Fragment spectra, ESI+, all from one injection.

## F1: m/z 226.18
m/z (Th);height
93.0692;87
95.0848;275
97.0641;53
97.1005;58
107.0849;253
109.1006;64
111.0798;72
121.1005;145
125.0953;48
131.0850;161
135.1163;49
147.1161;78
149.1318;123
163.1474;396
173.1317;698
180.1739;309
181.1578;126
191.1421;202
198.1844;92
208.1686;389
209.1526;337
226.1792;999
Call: Fragments with one fitting formula: 163.1474 C12H19+, 149.1318 C11H17+, 135.1163 C10H15+, 121.1005 C9H13+, 111.0798 C7H11O+, 109.1006 C8H13+, 107.0849 C8H11+, 97.1005 C7H13+, 95.0848 C7H11+, 93.0692 C7H9+. Retention 1440 s.

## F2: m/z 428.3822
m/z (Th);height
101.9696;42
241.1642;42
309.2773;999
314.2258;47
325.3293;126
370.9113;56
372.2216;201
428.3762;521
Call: No annotation. Retention 1273 s.

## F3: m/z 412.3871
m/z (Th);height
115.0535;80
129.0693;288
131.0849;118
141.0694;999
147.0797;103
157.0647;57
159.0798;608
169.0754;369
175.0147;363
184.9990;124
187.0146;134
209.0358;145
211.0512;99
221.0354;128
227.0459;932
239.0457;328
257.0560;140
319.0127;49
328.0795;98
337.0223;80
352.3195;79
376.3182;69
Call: Fragments with one fitting formula: 141.0694 C11H9+, 131.0849 C10H11+, 129.0693 C10H9+, 115.0535 C9H7+. Retention 1325 s.

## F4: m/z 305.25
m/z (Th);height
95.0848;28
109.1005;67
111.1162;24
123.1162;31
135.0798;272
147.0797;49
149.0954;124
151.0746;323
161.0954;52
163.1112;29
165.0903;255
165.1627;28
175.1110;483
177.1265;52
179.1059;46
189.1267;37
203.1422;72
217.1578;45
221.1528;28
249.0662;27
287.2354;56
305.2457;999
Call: Fragments with one fitting formula: 95.0848 C7H11+. Retention 1452 s.

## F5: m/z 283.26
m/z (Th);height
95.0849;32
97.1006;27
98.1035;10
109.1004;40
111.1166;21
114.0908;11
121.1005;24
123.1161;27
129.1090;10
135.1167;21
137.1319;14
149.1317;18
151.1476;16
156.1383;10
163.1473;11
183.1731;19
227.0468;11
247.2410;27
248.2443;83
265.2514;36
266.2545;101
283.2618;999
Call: Unknown. Retention 1295 s.

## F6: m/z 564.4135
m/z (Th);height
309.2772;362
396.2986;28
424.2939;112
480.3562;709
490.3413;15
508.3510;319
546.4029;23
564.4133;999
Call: No confident match or formula. Retention 1468 s.

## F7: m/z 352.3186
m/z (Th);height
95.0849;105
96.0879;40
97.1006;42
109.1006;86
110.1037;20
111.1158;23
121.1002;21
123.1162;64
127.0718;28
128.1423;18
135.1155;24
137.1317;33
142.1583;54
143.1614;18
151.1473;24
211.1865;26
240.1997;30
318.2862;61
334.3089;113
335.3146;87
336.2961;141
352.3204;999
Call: Fragments with one fitting formula: 151.1473 C11H19+, 142.1583 C9H20N+, 137.1317 C10H17+, 135.1155 C10H15+, 128.1423 C8H18N+, 123.1162 C9H15+, 121.1002 C9H13+, 111.1158 C8H15+, 109.1006 C8H13+, 97.1006 C7H13+, 95.0849 C7H11+. Retention 1276 s.

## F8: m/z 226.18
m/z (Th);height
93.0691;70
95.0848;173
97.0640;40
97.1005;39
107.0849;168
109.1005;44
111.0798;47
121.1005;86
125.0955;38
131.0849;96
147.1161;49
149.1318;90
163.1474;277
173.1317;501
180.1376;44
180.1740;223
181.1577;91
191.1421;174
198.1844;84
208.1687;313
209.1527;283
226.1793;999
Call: Fragments with one fitting formula: 163.1474 C12H19+, 149.1318 C11H17+, 125.0955 C8H13O+, 121.1005 C9H13+, 111.0798 C7H11O+, 109.1005 C8H13+, 107.0849 C8H11+, 97.1005 C7H13+, 95.0848 C7H11+, 93.0691 C7H9+. Retention 1498 s.

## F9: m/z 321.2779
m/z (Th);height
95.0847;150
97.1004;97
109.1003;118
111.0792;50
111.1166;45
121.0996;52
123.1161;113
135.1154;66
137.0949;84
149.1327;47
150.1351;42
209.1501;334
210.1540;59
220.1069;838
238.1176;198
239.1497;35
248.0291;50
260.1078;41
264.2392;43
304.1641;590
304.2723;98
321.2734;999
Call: Fragments with one fitting formula: 135.1154 C10H15+, 123.1161 C9H15+, 111.1166 C8H15+, 109.1003 C8H13+, 97.1004 C7H13+, 95.0847 C7H11+. Retention 1375 s.

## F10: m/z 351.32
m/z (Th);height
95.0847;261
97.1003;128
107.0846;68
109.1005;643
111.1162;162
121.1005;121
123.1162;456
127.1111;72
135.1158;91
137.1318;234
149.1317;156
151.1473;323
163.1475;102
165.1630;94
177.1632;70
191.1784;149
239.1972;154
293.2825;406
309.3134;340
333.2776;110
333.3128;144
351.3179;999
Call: Fragments with one fitting formula: 151.1473 C11H19+, 149.1317 C11H17+, 137.1318 C10H17+, 135.1158 C10H15+, 127.1111 C8H15O+, 123.1162 C9H15+, 121.1005 C9H13+, 111.1162 C8H15+, 109.1005 C8H13+, 107.0846 C8H11+, 97.1003 C7H13+, 95.0847 C7H11+. Retention 1409 s.

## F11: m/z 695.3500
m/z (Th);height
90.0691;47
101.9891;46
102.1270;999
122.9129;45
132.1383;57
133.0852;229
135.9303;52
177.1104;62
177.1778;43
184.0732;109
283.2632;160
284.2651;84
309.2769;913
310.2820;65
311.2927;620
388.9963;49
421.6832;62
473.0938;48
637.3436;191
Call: Fragments with one fitting formula: 133.0852 C6H13O3+, 132.1383 C7H18NO+, 102.1270 C6H16N+. Often a marker: 133.0852 (polyethylene glycol unit); isomers are possible. Retention 1443 s.

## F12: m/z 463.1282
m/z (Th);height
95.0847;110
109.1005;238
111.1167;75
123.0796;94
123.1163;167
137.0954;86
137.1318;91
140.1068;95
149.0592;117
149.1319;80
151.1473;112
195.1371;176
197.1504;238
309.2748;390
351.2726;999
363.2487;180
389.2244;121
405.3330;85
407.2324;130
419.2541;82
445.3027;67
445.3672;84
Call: Fragments with one fitting formula: 151.1473 C11H19+, 149.1319 C11H17+, 140.1068 C8H14NO+, 137.1318 C10H17+, 137.0954 C9H13O+, 123.1163 C9H15+, 111.1167 C8H15+, 109.1005 C8H13+, 95.0847 C7H11+. Retention 1296 s.

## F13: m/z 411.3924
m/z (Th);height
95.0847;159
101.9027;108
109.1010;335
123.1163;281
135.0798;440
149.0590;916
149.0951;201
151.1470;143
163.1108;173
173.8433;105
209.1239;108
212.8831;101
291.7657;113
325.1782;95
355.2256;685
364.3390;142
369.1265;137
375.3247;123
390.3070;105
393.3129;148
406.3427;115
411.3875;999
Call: Fragments with one fitting formula: 151.1470 C11H19+, 135.0798 C9H11O+, 123.1163 C9H15+, 109.1010 C8H13+, 95.0847 C7H11+. Retention 1475 s.

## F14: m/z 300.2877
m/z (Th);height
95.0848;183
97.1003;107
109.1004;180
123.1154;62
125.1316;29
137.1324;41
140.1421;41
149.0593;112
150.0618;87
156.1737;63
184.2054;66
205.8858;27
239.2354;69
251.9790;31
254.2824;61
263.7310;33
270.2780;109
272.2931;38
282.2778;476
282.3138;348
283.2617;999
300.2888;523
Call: Fragments with one fitting formula: 156.1737 C10H22N+, 97.1003 C7H13+, 95.0848 C7H11+. Retention 1417 s.

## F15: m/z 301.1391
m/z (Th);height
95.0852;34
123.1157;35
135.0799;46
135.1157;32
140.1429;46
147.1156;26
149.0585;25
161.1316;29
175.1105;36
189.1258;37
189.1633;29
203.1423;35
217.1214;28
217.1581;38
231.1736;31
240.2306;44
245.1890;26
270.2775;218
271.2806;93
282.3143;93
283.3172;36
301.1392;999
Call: Fragments with one fitting formula: 161.1316 C12H17+, 147.1156 C11H15+, 140.1429 C9H18N+, 135.1157 C10H15+, 135.0799 C9H11O+, 123.1157 C9H15+, 95.0852 C7H11+. Retention 1494 s.

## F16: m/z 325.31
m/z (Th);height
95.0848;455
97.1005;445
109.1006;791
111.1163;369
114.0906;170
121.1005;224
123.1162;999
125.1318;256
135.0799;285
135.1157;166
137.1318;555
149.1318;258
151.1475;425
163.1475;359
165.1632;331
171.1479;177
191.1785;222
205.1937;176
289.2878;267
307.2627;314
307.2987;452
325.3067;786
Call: Fragments with one fitting formula: 165.1632 C12H21+, 151.1475 C11H19+, 137.1318 C10H17+, 125.1318 C9H17+, 123.1162 C9H15+, 121.1005 C9H13+, 111.1163 C8H15+, 109.1006 C8H13+, 97.1005 C7H13+, 95.0848 C7H11+. Retention 1281 s.

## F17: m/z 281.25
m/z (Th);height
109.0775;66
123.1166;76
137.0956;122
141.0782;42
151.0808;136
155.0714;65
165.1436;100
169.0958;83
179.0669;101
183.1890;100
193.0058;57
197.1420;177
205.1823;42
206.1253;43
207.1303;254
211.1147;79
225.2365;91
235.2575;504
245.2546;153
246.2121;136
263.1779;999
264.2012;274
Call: No confident match or formula. Retention 1271 s.

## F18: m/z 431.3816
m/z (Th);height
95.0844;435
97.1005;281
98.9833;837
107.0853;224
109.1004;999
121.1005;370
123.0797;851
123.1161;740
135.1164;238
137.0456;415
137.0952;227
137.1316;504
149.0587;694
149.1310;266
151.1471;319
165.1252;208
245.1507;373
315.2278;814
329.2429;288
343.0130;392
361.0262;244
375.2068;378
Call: Fragments with one fitting formula: 151.1471 C11H19+, 149.1310 C11H17+, 137.1316 C10H17+, 135.1164 C10H15+, 123.1161 C9H15+, 121.1005 C9H13+, 109.1004 C8H13+, 107.0853 C8H11+, 97.1005 C7H13+, 95.0844 C7H11+. Retention 1491 s.

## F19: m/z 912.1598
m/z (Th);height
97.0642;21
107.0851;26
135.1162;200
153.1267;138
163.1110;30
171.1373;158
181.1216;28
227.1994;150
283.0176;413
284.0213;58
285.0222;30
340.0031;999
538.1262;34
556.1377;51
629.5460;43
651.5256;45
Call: Fragments with one fitting formula: 171.1373 C10H19O2+, 153.1267 C10H17O+, 135.1162 C10H15+. Retention 1500 s.

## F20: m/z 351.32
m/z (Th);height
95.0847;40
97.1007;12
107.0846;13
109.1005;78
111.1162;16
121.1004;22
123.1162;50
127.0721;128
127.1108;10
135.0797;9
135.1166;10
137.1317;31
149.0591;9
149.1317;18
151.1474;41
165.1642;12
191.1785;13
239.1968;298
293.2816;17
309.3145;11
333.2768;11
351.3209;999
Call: Fragments with one fitting formula: 151.1474 C11H19+, 149.1317 C11H17+, 137.1317 C10H17+, 123.1162 C9H15+, 121.1004 C9H13+, 111.1162 C8H15+, 109.1005 C8H13+, 95.0847 C7H11+. Retention 1339 s.

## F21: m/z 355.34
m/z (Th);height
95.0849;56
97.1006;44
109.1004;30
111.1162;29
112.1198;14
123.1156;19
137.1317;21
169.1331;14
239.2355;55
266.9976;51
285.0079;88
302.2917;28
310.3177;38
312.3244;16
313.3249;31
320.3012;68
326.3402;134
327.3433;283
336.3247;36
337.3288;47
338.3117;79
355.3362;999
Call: Fragments with one fitting formula: 137.1317 C10H17+, 123.1156 C9H15+, 111.1162 C8H15+, 109.1004 C8H13+, 97.1006 C7H13+, 95.0849 C7H11+. Retention 1485 s.

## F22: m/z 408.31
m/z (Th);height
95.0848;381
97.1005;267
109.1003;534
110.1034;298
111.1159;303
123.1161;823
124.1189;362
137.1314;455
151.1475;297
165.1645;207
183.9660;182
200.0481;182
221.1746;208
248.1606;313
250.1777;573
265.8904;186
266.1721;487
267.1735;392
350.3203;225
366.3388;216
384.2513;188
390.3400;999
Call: Fragments with one fitting formula: 151.1475 C11H19+, 137.1314 C10H17+, 123.1161 C9H15+, 111.1159 C8H15+, 109.1003 C8H13+, 97.1005 C7H13+, 95.0848 C7H11+. Retention 1531 s.

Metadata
Source: Homo sapiens
MS platform: LTQ Orbitrap Velos
Preparation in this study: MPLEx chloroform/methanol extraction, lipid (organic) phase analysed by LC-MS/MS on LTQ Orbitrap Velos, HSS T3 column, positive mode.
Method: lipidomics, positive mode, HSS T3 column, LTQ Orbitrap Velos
Extract: MPLEx chloroform phase (lipids)
Treatment: mock infection
Material: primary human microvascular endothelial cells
Time: 12 h
Title: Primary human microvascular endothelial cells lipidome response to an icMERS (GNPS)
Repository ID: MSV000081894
